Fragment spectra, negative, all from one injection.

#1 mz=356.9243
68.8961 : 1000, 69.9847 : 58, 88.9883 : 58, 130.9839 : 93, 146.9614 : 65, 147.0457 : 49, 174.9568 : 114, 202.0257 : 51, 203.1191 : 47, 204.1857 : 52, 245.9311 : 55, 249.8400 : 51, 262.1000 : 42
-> Likely inorganic or metal-containing ion. Confidence 0.65.

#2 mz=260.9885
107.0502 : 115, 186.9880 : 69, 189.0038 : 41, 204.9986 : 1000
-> Formula candidates: C8H5O10- (score 0.90, explains 55%). Top candidate: [M-H]- of C8H6O10. If C8H5O10-: fragments: 204.9986 C6H5O8-, 189.0038 C6H5O7-. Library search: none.

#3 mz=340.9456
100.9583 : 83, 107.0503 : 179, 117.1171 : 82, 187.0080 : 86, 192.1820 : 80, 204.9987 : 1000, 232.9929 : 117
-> Formula candidates: C10H12BrCl2N2O2- (score 0.13, explains 61%); C8H5O13S- (score 0.09, explains 34%). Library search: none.

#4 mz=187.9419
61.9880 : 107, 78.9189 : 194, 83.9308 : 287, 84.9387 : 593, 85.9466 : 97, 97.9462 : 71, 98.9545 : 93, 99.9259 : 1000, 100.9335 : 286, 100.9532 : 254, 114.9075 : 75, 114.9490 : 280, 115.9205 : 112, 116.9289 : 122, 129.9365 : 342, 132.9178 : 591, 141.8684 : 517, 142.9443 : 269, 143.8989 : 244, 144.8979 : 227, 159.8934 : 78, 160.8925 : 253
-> Likely inorganic or metal-containing ion. Confidence 0.65.

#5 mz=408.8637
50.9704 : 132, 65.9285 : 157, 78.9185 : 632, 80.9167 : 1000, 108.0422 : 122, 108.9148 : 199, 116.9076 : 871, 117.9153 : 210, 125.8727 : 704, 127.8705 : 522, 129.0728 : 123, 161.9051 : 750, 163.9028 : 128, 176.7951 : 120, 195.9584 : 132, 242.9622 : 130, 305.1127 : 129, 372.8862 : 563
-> Likely inorganic or metal-containing ion. Confidence 0.65.

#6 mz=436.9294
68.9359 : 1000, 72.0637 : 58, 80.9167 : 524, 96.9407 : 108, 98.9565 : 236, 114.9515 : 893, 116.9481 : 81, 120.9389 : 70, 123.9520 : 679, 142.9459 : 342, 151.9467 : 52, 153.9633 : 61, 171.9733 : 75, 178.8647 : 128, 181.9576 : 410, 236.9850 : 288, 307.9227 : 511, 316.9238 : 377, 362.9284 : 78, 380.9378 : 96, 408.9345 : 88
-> Likely inorganic or metal-containing ion. Confidence 0.65.

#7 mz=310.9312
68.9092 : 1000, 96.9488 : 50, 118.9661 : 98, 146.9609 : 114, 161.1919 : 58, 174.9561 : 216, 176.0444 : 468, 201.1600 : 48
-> Likely inorganic or metal-containing ion. Confidence 0.65.

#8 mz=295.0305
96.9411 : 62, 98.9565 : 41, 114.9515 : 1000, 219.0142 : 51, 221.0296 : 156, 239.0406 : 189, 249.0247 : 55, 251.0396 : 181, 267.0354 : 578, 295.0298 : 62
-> Losses from the precursor: CO to 267.0354, CO2 to 251.0396, C2H2O3 to 221.0296. No formula scored well. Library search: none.

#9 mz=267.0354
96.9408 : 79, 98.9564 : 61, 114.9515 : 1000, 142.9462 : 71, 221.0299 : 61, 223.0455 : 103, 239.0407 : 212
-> Losses from the precursor: CO to 239.0407, CO2 to 223.0455. No formula scored well. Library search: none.

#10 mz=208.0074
125.8732 : 157, 127.8702 : 383, 136.9939 : 173, 162.8391 : 128, 164.9889 : 708, 180.0124 : 1000 "C8H6NO2S- (CO lost)", 208.0072 : 89 "precursor"
-> C9H6NO3S-; most likely C9H7NO3S as [M-H]-. No structure assigned. Confidence 0.86.

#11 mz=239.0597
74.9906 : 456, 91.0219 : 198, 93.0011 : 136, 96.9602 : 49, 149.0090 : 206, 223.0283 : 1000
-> Losses from the precursor: C6H10O4 to 93.0011. Formula candidates: C8H15O6S- (score 0.84, explains 81%). Top candidate: [M-H]- of C8H16O6S. If C8H15O6S-: fragments: 223.0283 C7H11O6S-, 149.0090 C4H5O6-, 96.9602 HO4S-, 93.0011 C2H5O2S-, 91.0219 C3H7OS-, 74.9906 C2H3OS-. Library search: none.

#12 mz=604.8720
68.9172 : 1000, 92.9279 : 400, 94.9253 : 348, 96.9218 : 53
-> Likely inorganic or metal-containing ion. Confidence 0.65.

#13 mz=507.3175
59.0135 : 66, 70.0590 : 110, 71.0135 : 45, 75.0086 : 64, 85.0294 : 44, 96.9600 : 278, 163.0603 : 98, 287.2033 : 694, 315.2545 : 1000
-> No formula scored well. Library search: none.

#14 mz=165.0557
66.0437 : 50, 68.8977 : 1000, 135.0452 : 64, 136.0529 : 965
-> The ion is C9H9O3-. Some main peaks are unassigned, so the spectrum may be mixed.

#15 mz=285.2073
57.0341 : 42 "C3H5O-", 59.0134 : 1000 "C2H3O2-", 141.1286 : 51 "C9H17O- (C7H12O3 lost)", 285.2062 : 158 "precursor"
-> C16H29O4-; most likely C16H30O4 as [M-H]-. No structure assigned. Confidence 0.79.

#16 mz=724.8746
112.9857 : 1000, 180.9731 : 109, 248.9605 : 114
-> Reads as salt cluster ion (C11H7O18F6Na8-). Confidence 0.87.

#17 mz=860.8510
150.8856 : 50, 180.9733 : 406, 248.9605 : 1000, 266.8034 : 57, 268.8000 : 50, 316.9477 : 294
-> Reads as salt cluster ion (C13H9O22F6Na10-). Confidence 0.63.

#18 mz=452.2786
78.9589 : 429 "O3P-", 140.0119 : 62 "C2H7NO4P-", 196.0383 : 107 "C5H11NO5P-", 255.2333 : 1000 "C16H31O2- (C5H12NO5P lost)"
-> Probably LPE 16:0, C21H44NO7P, as [M-H]-. Confidence 0.77.

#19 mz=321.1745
80.9651 : 1000 "HO3S-"
-> C15H29O5S-; most likely C15H30O5S as [M-H]-. No structure assigned. Likely class: Fatty Acyls. Confidence 1.00.
Candidates for C15H30O5S [M-H]-, with the chance of each: 3-dodecoxy-3-oxopropane-1-sulfonic acid, CCCCCCCCCCCCOC(=O)CCS(=O)(=O)O, p=48% | none of these, p=52%

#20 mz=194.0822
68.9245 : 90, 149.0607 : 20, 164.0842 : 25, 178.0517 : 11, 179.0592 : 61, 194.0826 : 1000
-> C10H12NO3-; most likely C10H13NO3 as [M-H]-. No structure assigned.

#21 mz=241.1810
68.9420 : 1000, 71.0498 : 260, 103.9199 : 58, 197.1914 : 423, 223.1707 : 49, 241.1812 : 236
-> C14H25O3-; most likely C14H26O3 as [M-H]-. No structure assigned. Some main peaks are unassigned, so the spectrum may be mixed.

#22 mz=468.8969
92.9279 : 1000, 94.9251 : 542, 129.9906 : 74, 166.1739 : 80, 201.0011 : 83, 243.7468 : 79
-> Likely inorganic or metal-containing ion. Confidence 0.65.
